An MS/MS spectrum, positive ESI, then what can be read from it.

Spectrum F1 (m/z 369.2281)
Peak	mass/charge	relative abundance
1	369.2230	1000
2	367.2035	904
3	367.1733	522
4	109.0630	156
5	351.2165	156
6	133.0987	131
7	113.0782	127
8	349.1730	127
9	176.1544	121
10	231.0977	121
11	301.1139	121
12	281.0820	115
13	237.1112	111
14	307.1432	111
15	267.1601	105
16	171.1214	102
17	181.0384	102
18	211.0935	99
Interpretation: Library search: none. Formula: undetermined. Mass differences fit H2O to 351.2165. Eluted at 158 s.
